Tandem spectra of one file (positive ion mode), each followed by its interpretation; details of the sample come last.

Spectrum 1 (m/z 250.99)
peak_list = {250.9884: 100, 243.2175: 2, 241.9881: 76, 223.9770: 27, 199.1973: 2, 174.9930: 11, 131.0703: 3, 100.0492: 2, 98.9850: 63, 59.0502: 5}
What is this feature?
Likely inorganic or metal-containing ion. (p = 0.80). Elutes at 190 s.

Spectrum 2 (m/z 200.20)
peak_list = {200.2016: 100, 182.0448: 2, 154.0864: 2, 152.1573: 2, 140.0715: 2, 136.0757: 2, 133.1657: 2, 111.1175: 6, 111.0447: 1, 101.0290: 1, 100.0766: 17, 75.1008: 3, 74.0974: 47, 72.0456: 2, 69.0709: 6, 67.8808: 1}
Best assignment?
Low-mass fragments fit 111.1175 C8H15+, 100.0766 C5H10NO+, 74.0974 C4H12N+, 69.0709 C5H9+. Elutes at 194 s.

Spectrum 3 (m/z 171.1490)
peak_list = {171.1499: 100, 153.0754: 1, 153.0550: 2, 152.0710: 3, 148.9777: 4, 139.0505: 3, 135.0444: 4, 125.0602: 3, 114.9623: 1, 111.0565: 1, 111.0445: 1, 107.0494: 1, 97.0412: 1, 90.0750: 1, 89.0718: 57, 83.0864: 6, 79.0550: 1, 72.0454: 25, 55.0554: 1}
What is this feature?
Low-mass fragments fit 89.0718 C3H9N2O+, 83.0864 C6H11+, 72.0454 C3H6NO+. Elutes at 198 s.

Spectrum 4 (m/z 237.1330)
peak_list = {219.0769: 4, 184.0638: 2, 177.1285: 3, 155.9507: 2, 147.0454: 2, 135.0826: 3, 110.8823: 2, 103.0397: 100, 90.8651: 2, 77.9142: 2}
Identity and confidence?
Low-mass fragments fit 103.0397 C4H7O3+. Elutes at 198 s.

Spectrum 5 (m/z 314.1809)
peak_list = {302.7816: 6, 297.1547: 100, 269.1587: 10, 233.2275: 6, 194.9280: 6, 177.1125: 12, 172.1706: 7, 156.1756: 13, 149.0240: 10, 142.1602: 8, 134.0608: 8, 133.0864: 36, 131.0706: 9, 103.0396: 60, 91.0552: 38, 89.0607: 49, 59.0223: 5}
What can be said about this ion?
Probably not a sample metabolite as such: magnesium adduct ion, MgC12H26N4O4+. (p = 0.51). Elutes at 199 s.

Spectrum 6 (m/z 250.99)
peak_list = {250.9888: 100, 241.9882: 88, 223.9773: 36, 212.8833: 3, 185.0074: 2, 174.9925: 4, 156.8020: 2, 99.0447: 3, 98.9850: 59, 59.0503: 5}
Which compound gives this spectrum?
Likely inorganic or metal-containing ion. (p = 0.80). Elutes at 201 s.

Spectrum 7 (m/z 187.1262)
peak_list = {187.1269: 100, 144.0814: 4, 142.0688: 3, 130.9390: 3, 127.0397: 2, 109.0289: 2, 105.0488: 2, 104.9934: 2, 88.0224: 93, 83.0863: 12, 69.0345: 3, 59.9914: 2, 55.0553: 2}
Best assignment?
Low-mass fragments fit 83.0863 C6H11+. Elutes at 202 s.

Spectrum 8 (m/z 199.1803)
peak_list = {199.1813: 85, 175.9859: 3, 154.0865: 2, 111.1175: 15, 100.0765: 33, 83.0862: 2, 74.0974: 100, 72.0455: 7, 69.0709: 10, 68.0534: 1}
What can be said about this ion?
Low-mass fragments fit 111.1175 C8H15+, 100.0765 C5H10NO+, 74.0974 C4H12N+, 69.0709 C5H9+. Elutes at 203 s.

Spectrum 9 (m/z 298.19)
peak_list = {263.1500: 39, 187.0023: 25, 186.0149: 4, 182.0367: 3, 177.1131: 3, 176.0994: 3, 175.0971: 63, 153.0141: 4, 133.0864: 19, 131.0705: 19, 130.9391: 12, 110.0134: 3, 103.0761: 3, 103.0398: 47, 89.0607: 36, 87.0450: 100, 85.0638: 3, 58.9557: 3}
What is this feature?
Low-mass fragments fit 133.0864 C6H13O3+, 89.0607 C4H9O2+, 87.0450 C4H7O2+. Often a marker: 133.0864 (polyethylene glycol unit), 89.0607 (polyethylene glycol unit); isomers are possible. Elutes at 205 s.

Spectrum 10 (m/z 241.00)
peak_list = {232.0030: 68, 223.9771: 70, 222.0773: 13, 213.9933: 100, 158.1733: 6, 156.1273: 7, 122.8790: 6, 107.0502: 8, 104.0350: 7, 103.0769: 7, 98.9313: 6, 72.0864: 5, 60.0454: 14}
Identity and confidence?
No confident match or formula. Elutes at 206 s.

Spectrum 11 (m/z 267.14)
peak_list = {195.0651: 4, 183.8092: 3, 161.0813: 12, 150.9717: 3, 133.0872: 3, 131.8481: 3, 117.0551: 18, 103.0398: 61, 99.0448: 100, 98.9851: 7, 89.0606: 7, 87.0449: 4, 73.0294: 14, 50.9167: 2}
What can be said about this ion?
Low-mass fragments fit 103.0398 C4H7O3+, 89.0606 C4H9O2+, 73.0294 C3H5O2+. Elutes at 207 s.

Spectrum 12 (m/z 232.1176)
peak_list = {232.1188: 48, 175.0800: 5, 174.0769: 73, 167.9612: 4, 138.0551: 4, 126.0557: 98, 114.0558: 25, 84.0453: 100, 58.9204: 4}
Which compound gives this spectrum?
Low-mass fragments fit 126.0557 C6H8NO2+, 114.0558 C5H8NO2+, 84.0453 C4H6NO+. Often a marker: 84.0453 (glutamate or glutamine fragment); isomers are possible. Elutes at 207 s.

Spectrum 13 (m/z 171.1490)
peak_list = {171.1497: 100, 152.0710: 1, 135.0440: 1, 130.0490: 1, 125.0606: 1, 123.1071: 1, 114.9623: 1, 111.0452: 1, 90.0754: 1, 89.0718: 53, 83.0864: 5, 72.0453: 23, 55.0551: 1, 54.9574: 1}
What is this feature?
Low-mass fragments fit 89.0718 C3H9N2O+, 83.0864 C6H11+, 72.0453 C3H6NO+. Elutes at 208 s.

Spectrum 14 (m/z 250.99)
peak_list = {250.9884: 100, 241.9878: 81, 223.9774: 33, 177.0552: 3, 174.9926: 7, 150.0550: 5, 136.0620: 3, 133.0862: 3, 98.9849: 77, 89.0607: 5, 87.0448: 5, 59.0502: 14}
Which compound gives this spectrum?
Likely inorganic or metal-containing ion. (p = 0.80). Elutes at 212 s.

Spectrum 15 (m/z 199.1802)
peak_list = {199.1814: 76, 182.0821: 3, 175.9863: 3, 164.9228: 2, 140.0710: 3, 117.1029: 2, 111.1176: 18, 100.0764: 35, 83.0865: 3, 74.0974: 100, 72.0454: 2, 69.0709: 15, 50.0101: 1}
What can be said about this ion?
Low-mass fragments fit 111.1176 C8H15+, 100.0764 C5H10NO+, 74.0974 C4H12N+, 69.0709 C5H9+. Elutes at 213 s.

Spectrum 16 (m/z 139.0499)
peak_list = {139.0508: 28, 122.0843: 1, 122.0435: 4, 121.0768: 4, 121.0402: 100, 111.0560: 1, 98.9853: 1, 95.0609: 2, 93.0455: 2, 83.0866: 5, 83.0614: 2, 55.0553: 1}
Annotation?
Unassigned. Elutes at 215 s.

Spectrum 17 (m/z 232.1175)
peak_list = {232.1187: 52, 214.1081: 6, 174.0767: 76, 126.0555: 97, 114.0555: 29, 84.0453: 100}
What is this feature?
Low-mass fragments fit 126.0555 C6H8NO2+, 114.0555 C5H8NO2+, 84.0453 C4H6NO+. Often a marker: 84.0453 (glutamate or glutamine fragment); isomers are possible. Elutes at 218 s.

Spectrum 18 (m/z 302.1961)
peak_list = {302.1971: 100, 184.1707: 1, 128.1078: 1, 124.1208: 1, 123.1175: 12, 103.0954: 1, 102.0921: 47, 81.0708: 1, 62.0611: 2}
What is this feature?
Low-mass fragments fit 123.1175 C9H15+, 102.0921 C5H12NO+. Elutes at 221 s.

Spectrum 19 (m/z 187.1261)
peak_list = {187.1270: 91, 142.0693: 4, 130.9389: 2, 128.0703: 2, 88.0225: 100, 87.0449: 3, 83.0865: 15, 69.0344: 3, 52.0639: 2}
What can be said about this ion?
Low-mass fragments fit 83.0865 C6H11+. Elutes at 223 s.

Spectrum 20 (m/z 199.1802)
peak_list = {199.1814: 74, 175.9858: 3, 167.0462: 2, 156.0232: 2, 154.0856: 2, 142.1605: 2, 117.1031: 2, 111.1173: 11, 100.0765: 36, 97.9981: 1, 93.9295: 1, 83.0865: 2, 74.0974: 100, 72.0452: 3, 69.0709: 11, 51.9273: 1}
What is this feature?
Low-mass fragments fit 111.1173 C8H15+, 100.0765 C5H10NO+, 74.0974 C4H12N+. Elutes at 224 s.

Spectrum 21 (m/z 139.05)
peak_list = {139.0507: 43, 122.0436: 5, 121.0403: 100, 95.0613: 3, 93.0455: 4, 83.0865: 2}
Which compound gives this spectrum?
No confident match or formula. Elutes at 226 s.

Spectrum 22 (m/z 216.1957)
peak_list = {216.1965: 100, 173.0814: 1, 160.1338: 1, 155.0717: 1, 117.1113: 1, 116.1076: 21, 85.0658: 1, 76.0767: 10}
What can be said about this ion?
Low-mass fragments fit 116.1076 C6H14NO+, 85.0658 C5H9O+, 76.0767 C3H10NO+. Elutes at 227 s.

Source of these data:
Organism: Solirubrobacter_sp
Mass spectrometer: Q Exactive
Preparation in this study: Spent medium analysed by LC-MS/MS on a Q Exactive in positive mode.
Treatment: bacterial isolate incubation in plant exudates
Method: Q Exactive, positive mode, LC-MS/MS
Material: spent medium
Strain: URHD0082
Study: Avena isolates exudates uptake
